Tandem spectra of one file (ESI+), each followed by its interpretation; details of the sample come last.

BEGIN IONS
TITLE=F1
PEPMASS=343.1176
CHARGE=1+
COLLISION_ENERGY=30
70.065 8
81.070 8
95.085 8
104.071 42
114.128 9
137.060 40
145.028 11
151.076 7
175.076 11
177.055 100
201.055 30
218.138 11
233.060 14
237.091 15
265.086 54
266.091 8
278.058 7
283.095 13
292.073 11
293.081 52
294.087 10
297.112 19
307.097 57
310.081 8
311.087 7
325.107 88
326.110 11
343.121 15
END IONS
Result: Losses from the precursor: H2O to 325.107, 2 H2O to 307.097, CH2O2 to 297.112. Tentatively Decarboxylated 8,5'-diferulic acid, COc1cc(C=Cc2cc(C=CC(=O)O)cc(OC)c2O)ccc1O or a related isomer (C19H18O6, [M+H]+). (p = 0.53). Retention time: 3.3 min.
Candidates for C19H18O6 [M+H]+, with the chance of each: 0.08 Decarboxylated 8,5'-diferulic acid, COc1cc(C=Cc2cc(C=CC(=O)O)cc(OC)c2O)ccc1O; 0.08 COc1cc(C=Cc2cc(O)c(OC)cc2C=CC(=O)O)ccc1O; 0.84 something else

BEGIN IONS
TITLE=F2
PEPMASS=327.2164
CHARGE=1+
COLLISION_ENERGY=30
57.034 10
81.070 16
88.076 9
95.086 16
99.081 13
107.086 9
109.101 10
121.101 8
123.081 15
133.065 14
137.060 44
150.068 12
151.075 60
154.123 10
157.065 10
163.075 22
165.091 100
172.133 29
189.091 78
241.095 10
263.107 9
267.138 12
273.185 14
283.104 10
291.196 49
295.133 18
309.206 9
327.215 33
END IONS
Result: Losses from the precursor: 2 H2O to 291.196, 3 H2O to 273.185. Best ion formula, uncertain: C18H31O5+. (p = 0.70). Retention time: 3.3 min.

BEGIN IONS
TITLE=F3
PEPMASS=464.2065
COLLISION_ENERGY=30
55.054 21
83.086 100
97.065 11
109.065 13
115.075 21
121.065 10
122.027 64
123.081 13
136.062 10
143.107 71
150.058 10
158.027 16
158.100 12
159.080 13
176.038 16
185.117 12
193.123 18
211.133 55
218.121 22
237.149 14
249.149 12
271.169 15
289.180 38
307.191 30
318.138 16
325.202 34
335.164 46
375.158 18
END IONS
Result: Losses from the precursor: C5H7NO3 to 335.164. Fragments with one fitting formula: 143.107 C8H15O2+, 115.075 C6H11O2+, 83.086 C6H11+. Tentative formulas, best first: C19H34N3O8S+ 0.39. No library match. The spectrum may be mixed. Retention time: 3.2 min.

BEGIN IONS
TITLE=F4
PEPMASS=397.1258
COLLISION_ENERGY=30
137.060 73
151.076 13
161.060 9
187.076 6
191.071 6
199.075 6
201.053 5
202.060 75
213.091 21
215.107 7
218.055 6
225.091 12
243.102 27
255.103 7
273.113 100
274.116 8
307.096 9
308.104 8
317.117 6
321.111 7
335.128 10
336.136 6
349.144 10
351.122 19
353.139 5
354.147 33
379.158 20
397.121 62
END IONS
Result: Fragments with one fitting formula: 151.076 C9H11O2+. Tentative formulas, best first: C20H22NaO7+ 0.72. If right, neutral C20H22O7, [M+Na]+. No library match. The spectrum may be mixed. Retention time: 3.1 min.

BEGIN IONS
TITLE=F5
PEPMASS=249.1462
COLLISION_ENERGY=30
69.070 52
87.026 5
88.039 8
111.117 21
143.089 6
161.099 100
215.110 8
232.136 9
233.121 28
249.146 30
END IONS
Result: Fragments with one fitting formula: 111.117 C8H15+, 88.039 C3H6NO2+, 69.070 C5H9+. No confident formula. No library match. Retention time: 3.3 min.

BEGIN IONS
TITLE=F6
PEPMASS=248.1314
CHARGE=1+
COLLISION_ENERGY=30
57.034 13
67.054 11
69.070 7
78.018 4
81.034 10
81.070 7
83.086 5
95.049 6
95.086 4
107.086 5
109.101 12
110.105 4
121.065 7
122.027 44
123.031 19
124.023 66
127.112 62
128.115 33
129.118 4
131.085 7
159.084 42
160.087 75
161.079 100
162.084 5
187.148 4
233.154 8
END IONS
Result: Ion formula C11H22NO3S+; adduct and structure open. A better scan would help confirm this. Retention time: 3.2 min.

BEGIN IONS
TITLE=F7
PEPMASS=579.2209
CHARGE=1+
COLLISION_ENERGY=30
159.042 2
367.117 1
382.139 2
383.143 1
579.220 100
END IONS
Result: C30H36NaO10+; most likely C30H36O10 as [M+Na]+. No structure assigned. A better scan would help confirm this. (p = 0.74). Retention time: 3.1 min.
Candidates for C30H36O10 [M+Na]+, with the chance of each: 0.14 COc1cc(CC2COC(c3ccc(OC(CO)C(O)c4ccc(O)c(OC)c4)c(OC)c3)C2CO)ccc1O; 0.05 COc1cc(C(O)C(CO)Oc2ccc(C3Oc4c(OC)cc(CCCO)cc4C3CO)cc2OC)ccc1O; 0.04 COc1cc(C(O)C(CO)Oc2ccc(CC3COC(c4ccc(O)c(OC)c4)C3CO)cc2OC)ccc1O; 0.77 something else

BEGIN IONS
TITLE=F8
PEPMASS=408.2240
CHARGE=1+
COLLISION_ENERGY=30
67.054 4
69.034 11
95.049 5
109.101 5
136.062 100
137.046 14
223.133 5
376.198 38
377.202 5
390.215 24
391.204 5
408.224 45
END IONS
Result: Losses from the precursor: H2O to 390.215, CH4O to 376.198. Best ion formula, uncertain: C19H30N5O5+. (p = 0.53). Retention time: 3.2 min.

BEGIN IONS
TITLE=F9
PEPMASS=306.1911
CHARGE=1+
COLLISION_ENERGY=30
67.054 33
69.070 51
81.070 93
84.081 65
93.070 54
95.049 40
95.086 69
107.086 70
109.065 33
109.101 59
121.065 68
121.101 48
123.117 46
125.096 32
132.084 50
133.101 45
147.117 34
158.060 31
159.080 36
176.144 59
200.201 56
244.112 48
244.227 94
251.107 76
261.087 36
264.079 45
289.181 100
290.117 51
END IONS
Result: Ion formula C14H28NO6+; adduct and structure open. This ion alone may not settle the call. (p = 0.97). Retention time: 3.2 min.

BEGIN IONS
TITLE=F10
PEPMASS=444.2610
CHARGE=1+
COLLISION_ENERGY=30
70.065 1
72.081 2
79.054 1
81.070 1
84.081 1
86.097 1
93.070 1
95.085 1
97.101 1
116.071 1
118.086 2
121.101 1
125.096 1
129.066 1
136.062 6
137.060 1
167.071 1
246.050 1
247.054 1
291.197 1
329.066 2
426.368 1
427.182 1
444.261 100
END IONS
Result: Fragments with one fitting formula: 136.062 C5H6N5+, 118.086 C5H12NO2+, 72.081 C4H10N+. Tentative formulas, best first: C23H34N5O4+ 0.09. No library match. Retention time: 3.1 min.

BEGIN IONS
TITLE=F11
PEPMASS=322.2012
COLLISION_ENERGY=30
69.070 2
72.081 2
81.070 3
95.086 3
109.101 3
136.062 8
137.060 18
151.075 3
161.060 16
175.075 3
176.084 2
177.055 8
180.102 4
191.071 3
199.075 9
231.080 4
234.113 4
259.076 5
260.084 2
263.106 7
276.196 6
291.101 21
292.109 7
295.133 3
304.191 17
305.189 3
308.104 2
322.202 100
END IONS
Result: Losses from the precursor: H2O to 304.191, CH2O2 to 276.196. Ion formula C18H28NO4+; adduct and structure open. (p = 0.98). Retention time: 3.2 min.

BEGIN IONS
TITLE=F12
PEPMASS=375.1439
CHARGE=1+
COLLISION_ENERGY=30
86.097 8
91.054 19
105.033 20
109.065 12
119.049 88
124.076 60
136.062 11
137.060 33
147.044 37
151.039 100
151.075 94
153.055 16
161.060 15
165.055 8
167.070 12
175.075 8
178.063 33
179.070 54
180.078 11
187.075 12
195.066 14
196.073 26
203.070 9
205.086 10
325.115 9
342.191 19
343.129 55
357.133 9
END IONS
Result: C20H23O7+; most likely C20H22O7 as [M+H]+. No structure assigned. (p = 0.79). Retention time: 3.1 min.

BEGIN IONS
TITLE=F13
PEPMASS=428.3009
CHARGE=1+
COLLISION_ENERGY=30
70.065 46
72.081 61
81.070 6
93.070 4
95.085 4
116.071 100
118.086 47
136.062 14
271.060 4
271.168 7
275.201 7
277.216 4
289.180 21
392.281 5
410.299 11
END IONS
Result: Best ion formula, uncertain: C23H42NO6+. (p = 0.70). Retention time: 3.3 min.

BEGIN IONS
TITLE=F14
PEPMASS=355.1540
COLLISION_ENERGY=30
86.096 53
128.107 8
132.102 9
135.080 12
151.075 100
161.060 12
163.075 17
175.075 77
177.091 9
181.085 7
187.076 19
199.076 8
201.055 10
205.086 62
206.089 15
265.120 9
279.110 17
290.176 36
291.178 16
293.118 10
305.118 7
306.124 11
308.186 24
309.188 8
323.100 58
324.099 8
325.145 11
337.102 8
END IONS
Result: Losses from the precursor: CH2O to 325.145. Fragments with one fitting formula: 135.080 C9H11O+, 132.102 C6H14NO2+, 86.096 C5H12N+. No confident formula. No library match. Retention time: 3.3 min.

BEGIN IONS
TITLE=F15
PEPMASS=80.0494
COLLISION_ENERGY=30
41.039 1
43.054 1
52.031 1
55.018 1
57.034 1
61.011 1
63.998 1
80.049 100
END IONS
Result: Best ion formula, uncertain: C5H6N+. Retention time: 3.3 min.

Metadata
Species: Medicago sativa (alfalfa silage)
Instrument: Thermo Orbitrap Exploris 120
Sample: material: alfalfa silage; method: positive mode; treatment: Lactiplantibacillus plantarum BX62 inoculation; sample source: BX62 Silage; chromatography: Reversed phase; Phenomenex Kinetex HILIC (50 x 2.1 mm, 2.6 μm)
Project: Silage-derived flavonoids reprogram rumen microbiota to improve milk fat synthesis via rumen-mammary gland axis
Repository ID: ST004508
